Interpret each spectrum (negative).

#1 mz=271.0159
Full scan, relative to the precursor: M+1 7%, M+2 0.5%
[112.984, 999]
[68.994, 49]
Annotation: Likely inorganic or metal-containing ion. (p = 0.80). It comes off at 30.9 min. CE 21.5.

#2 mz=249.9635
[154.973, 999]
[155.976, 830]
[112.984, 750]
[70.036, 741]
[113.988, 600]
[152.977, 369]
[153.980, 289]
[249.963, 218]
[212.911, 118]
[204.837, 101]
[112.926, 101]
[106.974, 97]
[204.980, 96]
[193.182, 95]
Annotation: Likely inorganic or metal-containing ion. (p = 0.80) The spectrum may be mixed. It comes off at 31.0 min. CE 21.5.

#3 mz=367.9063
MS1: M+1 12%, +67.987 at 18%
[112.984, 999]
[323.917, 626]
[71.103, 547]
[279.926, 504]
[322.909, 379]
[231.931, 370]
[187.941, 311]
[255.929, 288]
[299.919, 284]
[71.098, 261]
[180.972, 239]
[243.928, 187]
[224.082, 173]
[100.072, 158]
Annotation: Likely inorganic or metal-containing ion. (p = 0.80). It comes off at 31.0 min. CE 21.5.

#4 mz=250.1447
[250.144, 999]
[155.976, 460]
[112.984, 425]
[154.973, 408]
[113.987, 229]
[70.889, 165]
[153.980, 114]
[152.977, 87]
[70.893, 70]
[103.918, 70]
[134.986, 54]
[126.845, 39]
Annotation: Likely inorganic or metal-containing ion. (p = 0.80) The spectrum may be mixed. It comes off at 31.0 min. CE 21.5.

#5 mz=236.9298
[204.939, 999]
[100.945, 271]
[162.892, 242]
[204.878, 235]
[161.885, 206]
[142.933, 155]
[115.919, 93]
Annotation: Likely inorganic or metal-containing ion. (p = 0.80). It comes off at 30.9 min. CE 21.5.

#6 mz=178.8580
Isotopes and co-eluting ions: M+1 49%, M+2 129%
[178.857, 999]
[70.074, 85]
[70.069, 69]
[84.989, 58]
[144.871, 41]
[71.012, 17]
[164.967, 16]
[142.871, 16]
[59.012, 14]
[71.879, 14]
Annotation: Likely inorganic or metal-containing ion. This scan alone may not settle the call. (p = 0.78). It comes off at 30.9 min. CE 21.5.

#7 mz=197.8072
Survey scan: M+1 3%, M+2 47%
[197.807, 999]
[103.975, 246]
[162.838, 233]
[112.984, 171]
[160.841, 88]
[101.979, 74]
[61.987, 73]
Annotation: Likely inorganic or metal-containing ion. (p = 0.80). It comes off at 31.0 min. CE 21.5.

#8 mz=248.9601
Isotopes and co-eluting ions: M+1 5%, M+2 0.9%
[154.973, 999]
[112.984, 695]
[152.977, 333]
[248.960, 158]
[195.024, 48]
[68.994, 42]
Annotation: Likely inorganic or metal-containing ion. (p = 0.80). It comes off at 31.0 min. CE 21.5.

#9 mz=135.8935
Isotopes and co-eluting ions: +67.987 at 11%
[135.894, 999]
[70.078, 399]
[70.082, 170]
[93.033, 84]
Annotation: Likely inorganic or metal-containing ion. This scan alone may not settle the call. (p = 0.78). It comes off at 31.0 min. CE 21.5.

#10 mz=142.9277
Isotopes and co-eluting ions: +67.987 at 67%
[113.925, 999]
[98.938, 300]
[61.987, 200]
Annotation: Likely inorganic or metal-containing ion. This scan alone may not settle the call. (p = 0.78). It comes off at 31.0 min. CE 21.5.

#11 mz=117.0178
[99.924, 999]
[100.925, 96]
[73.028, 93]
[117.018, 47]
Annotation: Likely inorganic or metal-containing ion. (p = 0.80) The spectrum may be mixed. It comes off at 30.9 min. CE 21.5.

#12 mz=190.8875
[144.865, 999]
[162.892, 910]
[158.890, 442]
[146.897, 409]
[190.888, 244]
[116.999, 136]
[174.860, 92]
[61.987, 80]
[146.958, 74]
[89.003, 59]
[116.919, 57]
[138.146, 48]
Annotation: Likely inorganic or metal-containing ion. (p = 0.80) The spectrum may be mixed. It comes off at 31.0 min. CE 21.5.

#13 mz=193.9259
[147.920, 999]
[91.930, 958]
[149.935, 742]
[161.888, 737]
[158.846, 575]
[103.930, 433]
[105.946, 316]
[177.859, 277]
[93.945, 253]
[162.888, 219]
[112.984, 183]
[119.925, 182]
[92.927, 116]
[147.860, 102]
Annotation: Likely inorganic or metal-containing ion. (p = 0.80) The spectrum may be mixed. It comes off at 30.9 min. CE 21.5.

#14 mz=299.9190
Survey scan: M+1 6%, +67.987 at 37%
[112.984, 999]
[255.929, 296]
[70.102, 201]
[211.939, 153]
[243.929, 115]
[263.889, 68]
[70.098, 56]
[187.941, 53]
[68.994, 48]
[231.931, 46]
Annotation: Likely inorganic or metal-containing ion. (p = 0.80). It comes off at 30.9 min. CE 21.5.

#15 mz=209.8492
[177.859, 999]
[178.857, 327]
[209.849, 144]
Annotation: Likely inorganic or metal-containing ion. (p = 0.80). It comes off at 30.9 min. CE 21.5.

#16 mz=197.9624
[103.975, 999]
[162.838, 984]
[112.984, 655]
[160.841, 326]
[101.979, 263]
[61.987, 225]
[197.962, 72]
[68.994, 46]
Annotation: Likely inorganic or metal-containing ion. (p = 0.80) The spectrum may be mixed. It comes off at 31.0 min. CE 21.5.

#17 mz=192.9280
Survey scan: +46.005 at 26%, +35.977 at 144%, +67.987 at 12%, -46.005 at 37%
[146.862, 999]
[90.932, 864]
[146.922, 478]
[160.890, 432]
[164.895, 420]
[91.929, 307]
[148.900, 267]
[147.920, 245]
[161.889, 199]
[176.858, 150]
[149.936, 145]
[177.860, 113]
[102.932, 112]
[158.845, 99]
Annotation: Likely inorganic or metal-containing ion. (p = 0.80). It comes off at 30.9 min. CE 21.5.

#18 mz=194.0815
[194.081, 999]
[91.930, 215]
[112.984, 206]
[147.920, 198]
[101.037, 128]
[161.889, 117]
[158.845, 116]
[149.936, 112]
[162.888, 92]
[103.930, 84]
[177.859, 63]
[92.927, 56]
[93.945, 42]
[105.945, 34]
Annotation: Likely inorganic or metal-containing ion. This scan alone may not settle the call. (p = 0.78) The spectrum may be mixed. It comes off at 30.9 min. CE 21.5.

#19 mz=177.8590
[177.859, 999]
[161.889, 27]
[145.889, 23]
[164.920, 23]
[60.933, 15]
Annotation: Likely inorganic or metal-containing ion. (p = 0.65). It comes off at 30.9 min. CE 21.5.

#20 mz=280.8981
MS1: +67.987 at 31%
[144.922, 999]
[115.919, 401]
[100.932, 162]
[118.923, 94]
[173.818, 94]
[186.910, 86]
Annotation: Likely inorganic or metal-containing ion. (p = 0.80). It comes off at 31.0 min. CE 21.5.

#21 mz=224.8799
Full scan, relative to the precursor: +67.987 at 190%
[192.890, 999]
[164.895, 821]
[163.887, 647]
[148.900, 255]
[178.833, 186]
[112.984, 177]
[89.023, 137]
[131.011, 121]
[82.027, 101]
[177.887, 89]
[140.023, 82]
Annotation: Likely inorganic or metal-containing ion. (p = 0.80). It comes off at 31.0 min. CE 21.5.

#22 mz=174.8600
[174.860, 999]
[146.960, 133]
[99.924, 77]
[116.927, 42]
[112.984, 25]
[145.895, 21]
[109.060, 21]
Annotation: Likely inorganic or metal-containing ion. (p = 0.80). It comes off at 31.0 min. CE 21.5.

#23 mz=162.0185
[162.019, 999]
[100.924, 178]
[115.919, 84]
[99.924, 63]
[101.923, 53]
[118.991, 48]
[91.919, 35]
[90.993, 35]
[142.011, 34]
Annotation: Likely inorganic or metal-containing ion. (p = 0.80). It comes off at 30.9 min. CE 21.5.

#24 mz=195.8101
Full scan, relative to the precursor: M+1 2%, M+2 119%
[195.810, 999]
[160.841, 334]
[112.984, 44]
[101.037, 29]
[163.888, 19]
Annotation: Likely inorganic or metal-containing ion. (p = 0.80). It comes off at 30.9 min. CE 21.5.

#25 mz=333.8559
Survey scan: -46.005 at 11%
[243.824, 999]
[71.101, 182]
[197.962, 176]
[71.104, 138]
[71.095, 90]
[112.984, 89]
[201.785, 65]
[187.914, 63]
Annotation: Likely inorganic or metal-containing ion. (p = 0.80). It comes off at 31.0 min. CE 21.5.

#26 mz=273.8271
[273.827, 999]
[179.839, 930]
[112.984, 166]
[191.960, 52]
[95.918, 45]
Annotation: Likely inorganic or metal-containing ion. (p = 0.65). It comes off at 30.9 min. CE 21.5.

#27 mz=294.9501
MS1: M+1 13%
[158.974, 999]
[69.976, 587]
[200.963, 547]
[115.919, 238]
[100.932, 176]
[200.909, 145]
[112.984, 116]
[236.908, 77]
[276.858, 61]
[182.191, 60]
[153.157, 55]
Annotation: Likely inorganic or metal-containing ion. (p = 0.80). It comes off at 31.0 min. CE 21.5.

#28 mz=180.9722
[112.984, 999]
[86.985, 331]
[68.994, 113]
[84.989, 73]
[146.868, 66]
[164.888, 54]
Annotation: Likely inorganic or metal-containing ion. (p = 0.80) The spectrum may be mixed. It comes off at 31.0 min. CE 21.5.

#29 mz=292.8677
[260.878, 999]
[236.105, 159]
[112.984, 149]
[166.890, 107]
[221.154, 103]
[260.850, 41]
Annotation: Likely inorganic or metal-containing ion. (p = 0.80). It comes off at 31.0 min. CE 21.5.

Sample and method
Organism or sample type: Solanum lycopersicum
Instrument: Thermo Q Exactive Plus Orbitrap
Study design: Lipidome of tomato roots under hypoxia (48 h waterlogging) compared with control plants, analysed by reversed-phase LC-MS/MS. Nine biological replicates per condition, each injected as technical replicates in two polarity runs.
Run details: material: roots; method: C30 reversed phase, negative mode; strain: Moneymaker; treatment: control (no waterlogging); extract: isopropanol/chloroform/methanol lipid extraction
Data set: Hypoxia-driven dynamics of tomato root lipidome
